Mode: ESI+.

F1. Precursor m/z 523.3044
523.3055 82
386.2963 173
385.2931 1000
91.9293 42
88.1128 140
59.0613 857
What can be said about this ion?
By mass alone: 88.1128 C5H14N+, 59.0613 C2H7N2+. No formula scored well. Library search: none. Observed at 2.6 min.

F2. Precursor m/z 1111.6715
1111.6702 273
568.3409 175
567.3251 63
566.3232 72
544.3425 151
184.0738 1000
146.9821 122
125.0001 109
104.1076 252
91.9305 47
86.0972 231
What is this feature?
By mass alone: 104.1076 C5H14NO+, 86.0972 C5H12N+. Possible markers: 104.1076 (choline). No formula scored well. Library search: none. Observed at 3.0 min.

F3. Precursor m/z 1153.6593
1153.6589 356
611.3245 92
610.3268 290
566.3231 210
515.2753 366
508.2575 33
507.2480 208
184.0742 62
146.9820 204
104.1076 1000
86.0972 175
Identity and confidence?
By mass alone: 104.1076 C5H14NO+, 86.0972 C5H12N+. Possible markers: 104.1076 (choline). No formula scored well. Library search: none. Observed at 3.2 min.

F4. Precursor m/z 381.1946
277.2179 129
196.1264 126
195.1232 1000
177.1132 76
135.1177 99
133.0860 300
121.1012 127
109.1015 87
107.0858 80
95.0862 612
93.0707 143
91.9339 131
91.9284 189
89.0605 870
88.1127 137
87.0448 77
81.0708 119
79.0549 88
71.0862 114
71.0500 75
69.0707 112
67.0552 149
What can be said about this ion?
By mass alone: 95.0862 C7H11+, 93.0707 C7H9+, 89.0605 C4H9O2+, 88.1127 C5H14N+, 67.0552 C5H7+. Possible markers: 89.0605 (polyethylene glycol unit). No formula scored well. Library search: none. Observed at 4.0 min.

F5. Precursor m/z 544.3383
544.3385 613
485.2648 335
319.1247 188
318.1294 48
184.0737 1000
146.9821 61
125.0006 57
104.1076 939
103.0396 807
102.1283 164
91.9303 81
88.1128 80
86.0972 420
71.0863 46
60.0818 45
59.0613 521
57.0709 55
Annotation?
Neutral losses: C3H9N to 485.2648. Composition C28H51NO7P+; not identified further. Class: Glycerophospholipids. A better scan would help confirm this. Estimated probability 0.94. Observed at 4.5 min.

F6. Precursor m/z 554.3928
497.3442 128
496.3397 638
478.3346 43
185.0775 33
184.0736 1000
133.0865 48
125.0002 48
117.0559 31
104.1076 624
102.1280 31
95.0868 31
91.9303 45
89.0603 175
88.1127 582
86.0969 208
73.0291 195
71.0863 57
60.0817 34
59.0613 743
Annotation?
Best ion formula, uncertain: C26H57N3O7P+. Estimated probability 0.72. Observed at 4.6 min.

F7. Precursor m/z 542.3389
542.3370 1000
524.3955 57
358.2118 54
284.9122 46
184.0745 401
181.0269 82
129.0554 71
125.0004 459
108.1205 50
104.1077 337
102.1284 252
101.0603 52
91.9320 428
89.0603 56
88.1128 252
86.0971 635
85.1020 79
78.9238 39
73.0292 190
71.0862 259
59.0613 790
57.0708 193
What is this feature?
By mass alone: 104.1077 C5H14NO+, 88.1128 C5H14N+, 86.0971 C5H12N+, 71.0862 C5H11+, 59.0613 C2H7N2+. Possible markers: 104.1077 (choline). No formula scored well. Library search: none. Observed at 5.5 min.

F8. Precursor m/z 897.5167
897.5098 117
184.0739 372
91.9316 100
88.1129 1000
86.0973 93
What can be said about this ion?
By mass alone: 88.1129 C5H14N+, 86.0973 C5H12N+. No formula scored well. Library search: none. Observed at 5.5 min.

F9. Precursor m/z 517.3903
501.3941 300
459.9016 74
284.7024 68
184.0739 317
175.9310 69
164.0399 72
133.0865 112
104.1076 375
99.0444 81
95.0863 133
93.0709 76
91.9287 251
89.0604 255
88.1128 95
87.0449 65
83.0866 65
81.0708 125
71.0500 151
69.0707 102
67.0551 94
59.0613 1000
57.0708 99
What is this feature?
By mass alone: 104.1076 C5H14NO+, 95.0863 C7H11+, 89.0604 C4H9O2+, 81.0708 C6H9+, 59.0613 C2H7N2+. Possible markers: 104.1076 (choline), 89.0604 (polyethylene glycol unit). No formula scored well. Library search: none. Observed at 5.8 min.

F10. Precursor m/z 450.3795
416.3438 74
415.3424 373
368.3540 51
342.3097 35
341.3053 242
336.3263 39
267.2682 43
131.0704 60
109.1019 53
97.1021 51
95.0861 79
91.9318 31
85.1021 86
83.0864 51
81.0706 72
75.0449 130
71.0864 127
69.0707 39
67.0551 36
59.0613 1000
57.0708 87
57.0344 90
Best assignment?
Neutral losses: H2O + NH3 to 415.3424. Best ion formula, uncertain: C24H52NO6+. Much of the strong signal is not assigned to this ion. Observed at 6.2 min.

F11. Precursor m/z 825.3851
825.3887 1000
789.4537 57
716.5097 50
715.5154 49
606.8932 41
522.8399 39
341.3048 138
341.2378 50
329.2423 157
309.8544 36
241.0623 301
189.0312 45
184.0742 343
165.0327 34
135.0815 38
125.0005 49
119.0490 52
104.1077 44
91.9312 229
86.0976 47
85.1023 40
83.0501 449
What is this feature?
By mass alone: 104.1077 C5H14NO+, 86.0976 C5H12N+, 85.1023 C6H13+. No formula scored well. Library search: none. Observed at 6.7 min.

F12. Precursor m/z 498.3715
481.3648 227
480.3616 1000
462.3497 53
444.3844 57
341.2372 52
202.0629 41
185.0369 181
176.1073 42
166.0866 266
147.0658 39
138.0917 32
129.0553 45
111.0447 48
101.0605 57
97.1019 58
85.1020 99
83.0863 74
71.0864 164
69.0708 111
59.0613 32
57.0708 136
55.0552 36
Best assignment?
Neutral losses: H2O to 480.3616. Candidate ion formulas, none certain: C28H53NO4P+ (score 0.63, explains 86%); C30H48N3O3+ (score 0.22, explains 89%). Top candidate: [M+H]+ of C28H52NO4P. Assuming C28H53NO4P+: peaks explained: 480.3616 C28H51NO3P+, 185.0369 C8H10O3P+, 71.0864 C5H11+. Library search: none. Observed at 6.8 min.

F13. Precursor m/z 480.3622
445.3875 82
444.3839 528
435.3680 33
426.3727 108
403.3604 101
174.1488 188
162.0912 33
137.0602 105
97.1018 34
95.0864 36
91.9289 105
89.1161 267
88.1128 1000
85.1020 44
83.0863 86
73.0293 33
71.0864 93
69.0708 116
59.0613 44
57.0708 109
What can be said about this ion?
By mass alone: 88.1128 C5H14N+, 83.0863 C6H11+, 71.0864 C5H11+, 69.0708 C5H9+, 57.0708 C4H9+. No formula scored well. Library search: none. Observed at 7.4 min.

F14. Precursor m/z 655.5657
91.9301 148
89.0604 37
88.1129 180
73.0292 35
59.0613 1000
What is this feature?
By mass alone: 88.1129 C5H14N+, 59.0613 C2H7N2+. No formula scored well. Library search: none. Observed at 7.9 min.

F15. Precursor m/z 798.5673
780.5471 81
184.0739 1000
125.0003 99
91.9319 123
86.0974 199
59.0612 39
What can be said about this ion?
Likely the lipid PC 36:4;O (C44H80NO9P, [M+H]+). A better scan would help confirm this. Estimated probability 0.88. Observed at 8.2 min.

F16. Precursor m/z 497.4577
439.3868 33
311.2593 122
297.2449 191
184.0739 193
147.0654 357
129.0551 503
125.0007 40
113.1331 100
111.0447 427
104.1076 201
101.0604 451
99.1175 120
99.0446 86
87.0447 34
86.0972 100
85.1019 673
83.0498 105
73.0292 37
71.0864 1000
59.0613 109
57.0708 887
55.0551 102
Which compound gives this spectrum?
By mass alone: 104.1076 C5H14NO+, 99.1175 C7H15+, 85.1019 C6H13+, 71.0864 C5H11+, 57.0708 C4H9+. Possible markers: 104.1076 (choline). No formula scored well. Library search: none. Observed at 8.3 min.

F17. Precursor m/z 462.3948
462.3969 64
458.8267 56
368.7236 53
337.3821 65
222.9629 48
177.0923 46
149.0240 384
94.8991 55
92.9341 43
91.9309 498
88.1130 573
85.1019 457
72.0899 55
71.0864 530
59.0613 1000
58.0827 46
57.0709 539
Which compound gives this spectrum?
By mass alone: 88.1130 C5H14N+, 85.1019 C6H13+, 71.0864 C5H11+, 59.0613 C2H7N2+, 57.0709 C4H9+. No formula scored well. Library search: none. Observed at 10.2 min.

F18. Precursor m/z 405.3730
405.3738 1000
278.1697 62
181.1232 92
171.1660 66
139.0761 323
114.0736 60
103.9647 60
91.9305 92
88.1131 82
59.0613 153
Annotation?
By mass alone: 88.1131 C5H14N+, 59.0613 C2H7N2+. No formula scored well. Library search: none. Observed at 11.5 min.

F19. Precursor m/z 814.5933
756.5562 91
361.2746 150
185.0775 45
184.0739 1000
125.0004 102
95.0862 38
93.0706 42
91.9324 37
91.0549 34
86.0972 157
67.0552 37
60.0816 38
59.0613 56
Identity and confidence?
By mass alone: 86.0972 C5H12N+, 59.0613 C2H7N2+. No formula scored well. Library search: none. Observed at 12.2 min.

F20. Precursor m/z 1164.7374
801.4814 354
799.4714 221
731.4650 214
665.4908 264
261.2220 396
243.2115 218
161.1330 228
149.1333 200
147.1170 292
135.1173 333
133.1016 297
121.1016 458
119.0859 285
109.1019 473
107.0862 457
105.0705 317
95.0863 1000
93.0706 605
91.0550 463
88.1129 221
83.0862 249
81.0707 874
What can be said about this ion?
By mass alone: 109.1019 C8H13+, 95.0863 C7H11+, 93.0706 C7H9+, 91.0550 C7H7+, 81.0707 C6H9+. Possible markers: 91.0550 (benzyl or tropylium). No formula scored well. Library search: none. Observed at 13.9 min.

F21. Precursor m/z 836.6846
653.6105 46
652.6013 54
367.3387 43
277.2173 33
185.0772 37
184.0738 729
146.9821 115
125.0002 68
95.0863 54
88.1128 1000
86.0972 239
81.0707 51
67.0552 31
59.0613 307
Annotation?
By mass alone: 95.0863 C7H11+, 88.1128 C5H14N+, 86.0972 C5H12N+, 81.0707 C6H9+, 59.0613 C2H7N2+. No formula scored well. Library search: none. Observed at 13.9 min.

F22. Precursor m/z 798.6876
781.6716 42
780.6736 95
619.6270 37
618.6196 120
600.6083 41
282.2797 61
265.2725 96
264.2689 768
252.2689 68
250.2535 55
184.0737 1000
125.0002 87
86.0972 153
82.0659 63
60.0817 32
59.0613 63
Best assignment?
By mass alone: 86.0972 C5H12N+, 82.0659 C5H8N+, 59.0613 C2H7N2+. No formula scored well. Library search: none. Observed at 14.3 min.

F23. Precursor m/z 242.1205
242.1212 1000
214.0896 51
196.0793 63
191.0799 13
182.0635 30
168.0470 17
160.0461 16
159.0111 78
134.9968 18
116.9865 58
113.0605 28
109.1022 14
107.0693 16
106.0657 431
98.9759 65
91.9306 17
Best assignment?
Neutral losses: C2H4 to 214.0896, C2H6O to 196.0793. Best ion formula, uncertain: C12H20NO2S+. This spectrum alone may not be enough to confirm it. Estimated probability 0.52. Observed at 16.6 min.

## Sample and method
Organism or sample type: Homo sapiens
Mass spectrometer: Q-Exactive
Preparation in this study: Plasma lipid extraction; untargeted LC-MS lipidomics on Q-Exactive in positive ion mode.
Material: plasma
Method: positive mode LC-MS, Q-Exactive
Clinical group: normal control
Study: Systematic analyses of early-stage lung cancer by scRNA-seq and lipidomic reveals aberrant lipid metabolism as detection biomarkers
